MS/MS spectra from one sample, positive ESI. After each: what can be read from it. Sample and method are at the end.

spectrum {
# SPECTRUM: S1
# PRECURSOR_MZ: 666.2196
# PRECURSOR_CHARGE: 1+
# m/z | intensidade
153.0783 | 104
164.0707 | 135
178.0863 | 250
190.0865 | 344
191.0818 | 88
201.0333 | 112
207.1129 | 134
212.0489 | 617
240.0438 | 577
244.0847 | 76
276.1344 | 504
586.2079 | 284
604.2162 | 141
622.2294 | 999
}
Losses from the precursor: CO2 to 622.2294. Elutes at 1.7 min.

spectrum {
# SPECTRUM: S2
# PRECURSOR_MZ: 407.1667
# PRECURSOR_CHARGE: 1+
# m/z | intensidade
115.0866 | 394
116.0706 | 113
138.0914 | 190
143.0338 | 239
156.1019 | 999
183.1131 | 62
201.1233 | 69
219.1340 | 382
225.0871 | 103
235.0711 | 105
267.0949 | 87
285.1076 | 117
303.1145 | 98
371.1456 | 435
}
C16H27N2O10+; most likely C16H26N2O10 as [M+H]+. No structure assigned. (p = 0.79). Elutes at 2.1 min.
Peak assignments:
  m/z 371.1456 C16H23N2O8+ (loss of 2 H2O)
  m/z 285.1076 C12H17N2O6+ (loss of C4H10O4)
  m/z 225.0871 C10H13N2O4+ (loss of C6H14O6)
  m/z 219.1340 C9H19N2O4+ (loss of C7H8O6)
  m/z 201.1233 C9H17N2O3+
  m/z 183.1131 C9H15N2O2+
  m/z 156.1019 C8H14NO2+
  m/z 143.0338 C6H7O4+
  m/z 138.0914 C8H12NO+
  m/z 116.0706 C5H10NO2+
  m/z 115.0866 C5H11N2O+

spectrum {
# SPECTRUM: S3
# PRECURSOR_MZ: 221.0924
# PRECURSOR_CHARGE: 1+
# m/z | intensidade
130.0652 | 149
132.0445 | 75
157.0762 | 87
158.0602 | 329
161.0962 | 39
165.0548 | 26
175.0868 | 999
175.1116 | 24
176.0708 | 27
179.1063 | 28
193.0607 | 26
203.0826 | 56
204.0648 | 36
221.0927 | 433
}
[M+H]+ of C11H12N2O3; best candidate, uncertain: Oxindolylalanine, NC(CC1C(=O)Nc2ccccc21)C(=O)O. (p = 0.63). Elutes at 1.8 min.
Structure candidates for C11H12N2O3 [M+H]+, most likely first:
  Oxindolylalanine, NC(CC1C(=O)Nc2ccccc21)C(=O)O, p=0.63
  O=C(O)C1CC2c3ccccc3NOC2N1, p=0.04
  2-(3-amino-2-oxo-3,4-dihydro-1H-quinolin-4-yl)acetic acid, NC1C(=O)Nc2ccccc2C1CC(=O)O, p=0.04
  O=C(O)C1CC2(O)c3ccccc3NC2N1, p=0.03
  none of these, p=0.26
Peak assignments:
  m/z 221.0927 C11H13N2O3+ (precursor)
  m/z 175.0868 C10H11N2O+ (loss of CH2O2)
  m/z 158.0602 C10H8NO+ (loss of CH5NO2)
  m/z 157.0762 C10H9N2+ (loss of CH2O2 + H2O)
  m/z 132.0445 C8H6NO+ (loss of C3H7NO2)
  m/z 130.0652 C9H8N+ (loss of C2H5NO3)

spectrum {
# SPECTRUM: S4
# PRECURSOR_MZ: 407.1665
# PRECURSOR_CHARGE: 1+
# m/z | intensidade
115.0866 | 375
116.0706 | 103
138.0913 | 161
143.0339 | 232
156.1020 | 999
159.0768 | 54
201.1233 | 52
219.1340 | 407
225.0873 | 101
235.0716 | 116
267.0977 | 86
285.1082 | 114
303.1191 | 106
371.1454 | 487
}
C16H27N2O10+; most likely C16H26N2O10 as [M+H]+. No structure assigned. (p = 0.79). Elutes at 2.2 min.
Peak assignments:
  m/z 371.1454 C16H23N2O8+ (loss of 2 H2O)
  m/z 303.1191 C12H19N2O7+ (loss of C4H8O3)
  m/z 285.1082 C12H17N2O6+ (loss of C4H10O4)
  m/z 225.0873 C10H13N2O4+ (loss of C6H14O6)
  m/z 219.1340 C9H19N2O4+ (loss of C7H8O6)
  m/z 201.1233 C9H17N2O3+
  m/z 159.0768 C6H11N2O3+
  m/z 156.1020 C8H14NO2+
  m/z 143.0339 C6H7O4+
  m/z 138.0913 C8H12NO+
  m/z 116.0706 C5H10NO2+
  m/z 115.0866 C5H11N2O+

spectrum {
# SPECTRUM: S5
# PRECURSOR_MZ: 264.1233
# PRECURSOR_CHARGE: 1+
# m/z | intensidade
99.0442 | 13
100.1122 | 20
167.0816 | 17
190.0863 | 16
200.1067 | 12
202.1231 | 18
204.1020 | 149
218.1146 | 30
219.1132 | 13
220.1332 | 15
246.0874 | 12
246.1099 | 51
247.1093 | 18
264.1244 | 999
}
C14H18NO4+; most likely C14H17NO4 as [M+H]+. No structure assigned. (p = 0.74). Elutes at 1.7 min.
Peak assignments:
  m/z 264.1244 C14H18NO4+ (precursor)
  m/z 220.1332 C13H18NO2+ (loss of CO2)
  m/z 204.1020 C12H14NO2+ (loss of C2H4O2)
  m/z 202.1231 C13H16NO+ (loss of CH2O3)
  m/z 200.1067 C13H14NO+ (loss of CH2O2 + H2O)
  m/z 190.0863 C11H12NO2+ (loss of C3H6O2)
  m/z 100.1122 C6H14N+ (loss of C8H4O4)
  m/z 99.0442 C5H7O2+ (loss of C9H11NO2)

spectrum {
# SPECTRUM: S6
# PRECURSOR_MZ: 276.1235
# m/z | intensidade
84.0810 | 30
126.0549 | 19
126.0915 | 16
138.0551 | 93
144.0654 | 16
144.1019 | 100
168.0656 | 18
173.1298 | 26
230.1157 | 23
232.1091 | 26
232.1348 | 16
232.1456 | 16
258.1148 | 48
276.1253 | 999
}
By mass alone: 168.0656 C8H10NO3+, 144.1019 C7H14NO2+, 144.0654 C6H10NO3+, 138.0551 C7H8NO2+, 126.0915 C7H12NO+, 126.0549 C6H8NO2+, 84.0810 C5H10N+. Elutes at 1.7 min.

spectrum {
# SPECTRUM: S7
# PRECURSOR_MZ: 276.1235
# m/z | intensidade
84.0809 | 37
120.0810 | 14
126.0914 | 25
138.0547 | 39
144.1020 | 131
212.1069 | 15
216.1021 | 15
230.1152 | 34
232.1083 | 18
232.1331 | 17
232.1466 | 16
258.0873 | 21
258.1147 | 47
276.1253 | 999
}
Losses from the precursor: CO2 to 232.1331, C2H4O2 to 216.1021, CH2O2 + H2O to 212.1069. By mass alone: 144.1020 C7H14NO2+, 138.0547 C7H8NO2+, 126.0914 C7H12NO+, 120.0810 C8H10N+, 84.0809 C5H10N+. Elutes at 1.8 min.

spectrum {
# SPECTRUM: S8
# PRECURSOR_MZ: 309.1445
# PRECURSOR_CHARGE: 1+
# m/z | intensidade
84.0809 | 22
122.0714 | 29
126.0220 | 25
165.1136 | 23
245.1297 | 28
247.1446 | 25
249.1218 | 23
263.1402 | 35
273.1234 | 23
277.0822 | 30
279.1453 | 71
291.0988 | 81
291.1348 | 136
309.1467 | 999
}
Losses from the precursor: H2O to 291.1348, 2 H2O to 273.1234. By mass alone: 165.1136 C8H13N4+, 122.0714 C6H8N3+, 84.0809 C5H10N+. Elutes at 2.3 min.

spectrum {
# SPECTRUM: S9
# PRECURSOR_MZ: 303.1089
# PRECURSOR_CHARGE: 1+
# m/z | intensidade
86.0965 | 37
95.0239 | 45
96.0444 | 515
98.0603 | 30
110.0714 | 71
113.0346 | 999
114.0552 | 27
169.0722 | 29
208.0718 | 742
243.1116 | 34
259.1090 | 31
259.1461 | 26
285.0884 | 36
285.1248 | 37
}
Ranked ion formulas (unconfirmed): C14H15N4O4+, score 0.63. The first would be C14H14N4O4 as [M+H]+. Under C14H15N4O4+: fragments: 208.0718 C9H10N3O3+, 113.0346 C4H5N2O2+, 110.0714 C5H8N3+, 96.0444 C5H6NO+, 95.0239 C4H3N2O+. Elutes at 1.7 min.

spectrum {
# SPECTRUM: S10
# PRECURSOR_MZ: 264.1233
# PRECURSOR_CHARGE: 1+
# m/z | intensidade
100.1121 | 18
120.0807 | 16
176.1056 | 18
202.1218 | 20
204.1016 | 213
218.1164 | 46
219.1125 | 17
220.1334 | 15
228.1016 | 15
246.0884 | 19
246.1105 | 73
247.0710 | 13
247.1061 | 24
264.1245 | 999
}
C14H18NO4+; most likely C14H17NO4 as [M+H]+. No structure assigned. (p = 0.75). Elutes at 2.0 min.
Peak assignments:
  m/z 264.1245 C14H18NO4+ (precursor)
  m/z 228.1016 C14H14NO2+ (loss of 2 H2O)
  m/z 220.1334 C13H18NO2+ (loss of CO2)
  m/z 204.1016 C12H14NO2+ (loss of C2H4O2)
  m/z 202.1218 C13H16NO+ (loss of CH2O3)
  m/z 120.0807 C8H10N+ (loss of C6H8O4)
  m/z 100.1121 C6H14N+ (loss of C8H4O4)

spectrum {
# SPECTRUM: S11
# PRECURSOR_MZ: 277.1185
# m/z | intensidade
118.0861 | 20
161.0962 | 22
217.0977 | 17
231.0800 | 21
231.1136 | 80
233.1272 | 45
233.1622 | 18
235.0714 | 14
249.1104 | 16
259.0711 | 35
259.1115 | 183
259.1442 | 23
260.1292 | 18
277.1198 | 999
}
The ion is C14H17N2O4+. This scan alone may not settle the call. Elutes at 2.2 min.

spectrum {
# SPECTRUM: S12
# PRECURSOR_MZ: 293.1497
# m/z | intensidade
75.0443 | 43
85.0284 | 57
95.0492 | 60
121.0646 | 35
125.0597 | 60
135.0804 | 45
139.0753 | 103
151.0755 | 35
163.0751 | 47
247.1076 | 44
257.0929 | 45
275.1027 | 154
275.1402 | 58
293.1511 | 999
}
Ion formula probably C15H21N2O4+. (p = 0.61). Elutes at 2.0 min.
Peak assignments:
  m/z 293.1511 C15H21N2O4+ (precursor)
  m/z 247.1076 C13H15N2O3+ (loss of C2H6O)
  m/z 163.0751 C10H11O2+ (loss of C5H10N2O2)
  m/z 151.0755 C9H11O2+ (loss of C6H10N2O2)
  m/z 139.0753 C8H11O2+ (loss of C7H10N2O2)
  m/z 135.0804 C9H11O+ (loss of C6H10N2O3)
  m/z 125.0597 C7H9O2+ (loss of C8H12N2O2)
  m/z 121.0646 C8H9O+ (loss of C7H12N2O3)
  m/z 95.0492 C6H7O+ (loss of C9H14N2O3)
  m/z 85.0284 C4H5O2+
  m/z 75.0443 C3H7O2+

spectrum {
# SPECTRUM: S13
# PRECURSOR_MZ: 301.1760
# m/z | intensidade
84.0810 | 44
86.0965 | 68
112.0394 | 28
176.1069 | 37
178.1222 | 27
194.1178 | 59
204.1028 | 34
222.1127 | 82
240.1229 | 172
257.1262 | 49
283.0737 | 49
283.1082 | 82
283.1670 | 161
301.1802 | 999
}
By mass alone: 112.0394 C5H6NO2+, 86.0965 C5H12N+, 84.0810 C5H10N+. Elutes at 2.3 min.

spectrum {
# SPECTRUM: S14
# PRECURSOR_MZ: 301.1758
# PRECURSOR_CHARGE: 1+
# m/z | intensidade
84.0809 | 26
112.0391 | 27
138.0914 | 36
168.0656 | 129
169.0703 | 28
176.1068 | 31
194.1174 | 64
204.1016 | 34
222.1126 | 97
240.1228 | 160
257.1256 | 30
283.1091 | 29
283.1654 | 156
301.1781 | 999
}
Losses from the precursor: H2O to 283.1654. By mass alone: 168.0656 C8H10NO3+, 138.0914 C8H12NO+, 112.0391 C5H6NO2+, 84.0809 C5H10N+. Elutes at 2.1 min.

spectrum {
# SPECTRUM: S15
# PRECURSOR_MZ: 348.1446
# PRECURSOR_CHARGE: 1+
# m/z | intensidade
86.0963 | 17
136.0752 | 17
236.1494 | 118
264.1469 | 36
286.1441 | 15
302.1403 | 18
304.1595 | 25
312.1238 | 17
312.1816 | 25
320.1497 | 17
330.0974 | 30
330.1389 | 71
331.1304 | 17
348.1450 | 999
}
Losses from the precursor: CO to 320.1497, 2 H2O to 312.1238. By mass alone: 86.0963 C5H12N+. Elutes at 2.2 min.

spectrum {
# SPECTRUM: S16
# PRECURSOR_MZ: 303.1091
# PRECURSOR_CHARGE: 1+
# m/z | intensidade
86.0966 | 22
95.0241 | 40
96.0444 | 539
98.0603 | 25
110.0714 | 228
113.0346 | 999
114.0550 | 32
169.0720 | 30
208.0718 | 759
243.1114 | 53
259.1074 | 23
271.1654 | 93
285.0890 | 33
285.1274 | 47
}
Ranked ion formulas (unconfirmed): C14H15N4O4+, score 0.65. The first would be C14H14N4O4 as [M+H]+. Under C14H15N4O4+: fragment formulas: 208.0718 C9H10N3O3+, 113.0346 C4H5N2O2+, 110.0714 C5H8N3+, 96.0444 C5H6NO+, 95.0241 C4H3N2O+. Elutes at 1.9 min.

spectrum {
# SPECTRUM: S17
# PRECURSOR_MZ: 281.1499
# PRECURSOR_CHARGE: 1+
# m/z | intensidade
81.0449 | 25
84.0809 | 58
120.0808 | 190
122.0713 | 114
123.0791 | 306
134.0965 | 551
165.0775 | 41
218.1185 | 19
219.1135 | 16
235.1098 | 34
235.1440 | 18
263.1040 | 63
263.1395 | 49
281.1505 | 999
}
C14H21N2O4+; most likely C14H20N2O4 as [M+H]+. No structure assigned. (p = 0.84). Elutes at 1.8 min.
Structure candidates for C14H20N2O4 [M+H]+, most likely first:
  CNC(Cc1ccccc1)C(=O)NC(C(=O)O)C(C)O, p=0.13
  2-[[4-(dimethylamino)phenyl]methylamino]pentanedioic acid, CN(C)c1ccc(CNC(CCC(=O)O)C(=O)O)cc1, p=0.06
  none of these, p=0.81
Peak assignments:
  m/z 281.1505 C14H21N2O4+ (precursor)
  m/z 263.1395 C14H19N2O3+ (loss of H2O)
  m/z 134.0965 C9H12N+ (loss of C5H9NO4)
  m/z 120.0808 C8H10N+ (loss of C6H11NO4)
  m/z 84.0809 C5H10N+ (loss of C9H11NO4)
  m/z 81.0449 C4H5N2+

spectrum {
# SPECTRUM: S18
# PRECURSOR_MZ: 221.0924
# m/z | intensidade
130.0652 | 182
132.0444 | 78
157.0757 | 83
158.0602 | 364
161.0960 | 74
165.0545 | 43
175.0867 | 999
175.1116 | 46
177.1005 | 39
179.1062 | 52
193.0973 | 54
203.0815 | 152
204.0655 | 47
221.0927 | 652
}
[M+H]+ of C11H12N2O3; best candidate, uncertain: Oxindolylalanine, NC(CC1C(=O)Nc2ccccc21)C(=O)O. (p = 0.61). Elutes at 1.9 min.
Structure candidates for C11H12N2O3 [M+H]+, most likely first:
  Oxindolylalanine, NC(CC1C(=O)Nc2ccccc21)C(=O)O, p=0.61
  O=C(O)C1CC2c3ccccc3NOC2N1, p=0.04
  2-(3-amino-2-oxo-3,4-dihydro-1H-quinolin-4-yl)acetic acid, NC1C(=O)Nc2ccccc2C1CC(=O)O, p=0.04
  O=C(O)C1CC2(O)c3ccccc3NC2N1, p=0.03
  none of these, p=0.28
Peak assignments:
  m/z 221.0927 C11H13N2O3+ (precursor)
  m/z 204.0655 C11H10NO3+ (loss of NH3)
  m/z 203.0815 C11H11N2O2+ (loss of H2O)
  m/z 193.0973 C10H13N2O2+ (loss of CO)
  m/z 175.0867 C10H11N2O+ (loss of CH2O2)
  m/z 165.0545 C9H9O3+ (loss of C2H4N2)
  m/z 158.0602 C10H8NO+ (loss of CH5NO2)
  m/z 157.0757 C10H9N2+ (loss of CH2O2 + H2O)
  m/z 132.0444 C8H6NO+ (loss of C3H7NO2)
  m/z 130.0652 C9H8N+ (loss of C2H5NO3)

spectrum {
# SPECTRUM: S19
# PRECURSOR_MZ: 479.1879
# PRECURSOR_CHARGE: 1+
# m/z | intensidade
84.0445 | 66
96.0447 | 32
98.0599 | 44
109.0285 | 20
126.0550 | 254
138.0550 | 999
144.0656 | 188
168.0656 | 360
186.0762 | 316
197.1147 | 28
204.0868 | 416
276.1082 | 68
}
[M+H-H2O]+ of C19H32N2O13; probably (NAG)(NAM)-None, CC(=O)NC1C(OC2C(CO)OC(O)C(NC(C)=O)C2OC(C)C(=O)O)OC(CO)C(O)C1O or a near isomer. Likely class: Organooxygen compounds. (p = 0.82). Elutes at 1.6 min.
Structure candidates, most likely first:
  (NAG)(NAM)-None, CC(=O)NC1C(OC2C(CO)OC(O)C(NC(C)=O)C2OC(C)C(=O)O)OC(CO)C(O)C1O as [M+H-H2O]+, p=0.48
  (NAG)(anNAM)-None, CC(=O)NC1C(OC2C3COC(O3)C(NC(C)=O)C2OC(C)C(=O)O)OC(CO)C(O)C1O as [M+H]+, p=0.07
  beta-MurNAc-(1->4)-GlcpNAc, CC(=O)NC1C(O)OC(CO)C(OC2OC(CO)C(O)C(OC(C)C(=O)O)C2NC(C)=O)C1O as [M+H-H2O]+, p=0.07
  CC(=O)NC1C(OC(=O)C(C)OC2C(O)C(CO)OC(O)C2NC(C)=O)OC(CO)C(O)C1O as [M+H-H2O]+, p=0.03
  none of these, p=0.35
Peak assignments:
  m/z 276.1082 C11H18NO7+
  m/z 204.0868 C8H14NO5+
  m/z 186.0762 C8H12NO4+
  m/z 168.0656 C8H10NO3+
  m/z 144.0656 C6H10NO3+
  m/z 138.0550 C7H8NO2+
  m/z 126.0550 C6H8NO2+
  m/z 98.0599 C5H8NO+
  m/z 84.0445 C4H6NO+

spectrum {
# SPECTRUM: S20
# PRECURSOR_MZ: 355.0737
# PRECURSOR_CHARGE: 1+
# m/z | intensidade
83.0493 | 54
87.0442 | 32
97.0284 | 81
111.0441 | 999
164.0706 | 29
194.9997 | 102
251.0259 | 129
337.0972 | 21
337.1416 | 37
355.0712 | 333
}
By mass alone: 111.0441 C6H7O2+, 97.0284 C5H5O2+, 83.0493 C5H7O+. Ranked ion formulas (unconfirmed): C9H15N4O11+, score 0.38. Elutes at 2.1 min.

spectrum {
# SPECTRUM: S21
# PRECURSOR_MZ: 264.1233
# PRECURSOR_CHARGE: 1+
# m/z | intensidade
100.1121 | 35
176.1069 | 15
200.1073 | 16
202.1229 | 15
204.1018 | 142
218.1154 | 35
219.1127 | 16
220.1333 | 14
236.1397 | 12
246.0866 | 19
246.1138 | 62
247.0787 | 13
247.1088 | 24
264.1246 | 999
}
C14H18NO4+; most likely C14H17NO4 as [M+H]+. No structure assigned. (p = 0.75). Elutes at 1.9 min.
Peak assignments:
  m/z 264.1246 C14H18NO4+ (precursor)
  m/z 220.1333 C13H18NO2+ (loss of CO2)
  m/z 204.1018 C12H14NO2+ (loss of C2H4O2)
  m/z 202.1229 C13H16NO+ (loss of CH2O3)
  m/z 200.1073 C13H14NO+ (loss of CH2O2 + H2O)
  m/z 176.1069 C11H14NO+ (loss of C3H4O3)
  m/z 100.1121 C6H14N+ (loss of C8H4O4)

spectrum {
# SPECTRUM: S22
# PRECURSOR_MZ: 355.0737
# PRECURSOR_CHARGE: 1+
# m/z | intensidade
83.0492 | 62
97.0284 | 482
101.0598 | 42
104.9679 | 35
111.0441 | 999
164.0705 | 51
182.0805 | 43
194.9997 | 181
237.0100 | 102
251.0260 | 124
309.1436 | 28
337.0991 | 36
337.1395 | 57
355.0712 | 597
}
By mass alone: 111.0441 C6H7O2+, 97.0284 C5H5O2+, 83.0492 C5H7O+. Ranked ion formulas (unconfirmed): C9H15N4O11+, score 0.48. Elutes at 2.0 min.

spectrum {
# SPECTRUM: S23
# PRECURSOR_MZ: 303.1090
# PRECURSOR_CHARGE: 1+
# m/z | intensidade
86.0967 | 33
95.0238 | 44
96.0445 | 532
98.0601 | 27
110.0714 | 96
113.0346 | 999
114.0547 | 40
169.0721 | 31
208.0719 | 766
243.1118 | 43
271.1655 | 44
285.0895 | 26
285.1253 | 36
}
Ranked ion formulas (unconfirmed): C14H15N4O4+, score 0.64. The first would be C14H14N4O4 as [M+H]+. Under C14H15N4O4+: main product ions: 208.0719 C9H10N3O3+, 113.0346 C4H5N2O2+, 110.0714 C5H8N3+, 96.0445 C5H6NO+, 95.0238 C4H3N2O+. Elutes at 1.8 min.

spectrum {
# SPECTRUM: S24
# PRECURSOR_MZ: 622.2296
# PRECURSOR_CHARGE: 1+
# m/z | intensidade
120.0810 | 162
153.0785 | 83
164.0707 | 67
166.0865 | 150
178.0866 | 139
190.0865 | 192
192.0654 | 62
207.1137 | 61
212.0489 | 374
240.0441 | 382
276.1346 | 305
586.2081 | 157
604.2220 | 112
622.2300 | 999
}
Losses from the precursor: 2 H2O to 586.2081. By mass alone: 166.0865 C9H12NO2+, 120.0810 C8H10N+. Elutes at 1.7 min.

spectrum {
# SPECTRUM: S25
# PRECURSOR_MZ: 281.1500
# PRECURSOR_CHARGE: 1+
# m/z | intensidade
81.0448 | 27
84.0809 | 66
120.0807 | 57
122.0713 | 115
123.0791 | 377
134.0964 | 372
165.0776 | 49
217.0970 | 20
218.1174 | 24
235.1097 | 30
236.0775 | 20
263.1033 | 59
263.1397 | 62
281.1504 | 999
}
C14H21N2O4+; most likely C14H20N2O4 as [M+H]+. No structure assigned. (p = 0.83). Elutes at 1.9 min.
Structure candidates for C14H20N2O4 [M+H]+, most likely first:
  CNC(Cc1ccccc1)C(=O)NC(C(=O)O)C(C)O, p=0.13
  2-[[4-(dimethylamino)phenyl]methylamino]pentanedioic acid, CN(C)c1ccc(CNC(CCC(=O)O)C(=O)O)cc1, p=0.06
  none of these, p=0.81
Peak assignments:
  m/z 281.1504 C14H21N2O4+ (precursor)
  m/z 263.1397 C14H19N2O3+ (loss of H2O)
  m/z 218.1174 C13H16NO2+ (loss of CH5NO2)
  m/z 217.0970 C12H13N2O2+ (loss of C2H8O2)
  m/z 165.0776 C9H11NO2+•
  m/z 134.0964 C9H12N+ (loss of C5H9NO4)
  m/z 120.0807 C8H10N+ (loss of C6H11NO4)
  m/z 84.0809 C5H10N+ (loss of C9H11NO4)
  m/z 81.0448 C4H5N2+

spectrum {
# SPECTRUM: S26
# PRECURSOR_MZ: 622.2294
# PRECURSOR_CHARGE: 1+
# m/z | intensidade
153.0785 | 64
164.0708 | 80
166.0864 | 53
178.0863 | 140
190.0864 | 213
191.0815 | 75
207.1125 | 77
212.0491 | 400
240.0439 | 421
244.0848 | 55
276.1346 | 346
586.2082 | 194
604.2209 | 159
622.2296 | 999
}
Losses from the precursor: 2 H2O to 586.2082. By mass alone: 166.0864 C9H12NO2+. Elutes at 1.8 min.

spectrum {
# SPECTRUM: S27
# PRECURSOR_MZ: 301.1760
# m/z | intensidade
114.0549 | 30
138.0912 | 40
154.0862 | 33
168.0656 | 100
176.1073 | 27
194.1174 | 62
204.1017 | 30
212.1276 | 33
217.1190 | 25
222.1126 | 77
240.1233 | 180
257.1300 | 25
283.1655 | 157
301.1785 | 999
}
Losses from the precursor: H2O to 283.1655. By mass alone: 168.0656 C8H10NO3+, 154.0862 C8H12NO2+, 138.0912 C8H12NO+, 114.0549 C5H8NO2+. Elutes at 1.9 min.

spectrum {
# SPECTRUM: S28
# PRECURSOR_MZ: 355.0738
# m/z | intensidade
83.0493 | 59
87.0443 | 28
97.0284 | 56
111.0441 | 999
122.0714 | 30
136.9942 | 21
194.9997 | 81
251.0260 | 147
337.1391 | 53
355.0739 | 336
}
By mass alone: 111.0441 C6H7O2+, 97.0284 C5H5O2+, 83.0493 C5H7O+. Ranked ion formulas (unconfirmed): C9H15N4O11+, score 0.14. Elutes at 2.2 min.

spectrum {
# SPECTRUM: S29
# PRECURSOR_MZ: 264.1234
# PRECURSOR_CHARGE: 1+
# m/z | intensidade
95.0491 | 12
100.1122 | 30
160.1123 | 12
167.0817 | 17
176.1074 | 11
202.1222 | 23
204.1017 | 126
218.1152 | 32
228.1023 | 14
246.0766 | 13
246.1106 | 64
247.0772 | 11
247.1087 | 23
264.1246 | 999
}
C14H18NO4+; most likely C14H17NO4 as [M+H]+. No structure assigned. (p = 0.76). Elutes at 1.8 min.
Peak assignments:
  m/z 264.1246 C14H18NO4+ (precursor)
  m/z 228.1023 C14H14NO2+ (loss of 2 H2O)
  m/z 204.1017 C12H14NO2+ (loss of C2H4O2)
  m/z 202.1222 C13H16NO+ (loss of CH2O3)
  m/z 176.1074 C11H14NO+ (loss of C3H4O3)
  m/z 160.1123 C11H14N+ (loss of C3H4O4)
  m/z 100.1122 C6H14N+ (loss of C8H4O4)
  m/z 95.0491 C6H7O+ (loss of C8H11NO3)

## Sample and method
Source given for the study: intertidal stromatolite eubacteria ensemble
Mass spectrometer: Q Exactive
Study design: Dissolved organic matter in water from an intertidal stromatolite barrage pool was profiled at ten flagged sites over two days. The data pair with extracts of stromatolite substrate cores from the same site. Site S9 is marine water.
Run details: method: C18 reverse phase, positive ESI, Q Exactive; material: pool water (dissolved organic matter); extract: methanol (100%); site: S10; setting: stromatolite barrage pool
Study: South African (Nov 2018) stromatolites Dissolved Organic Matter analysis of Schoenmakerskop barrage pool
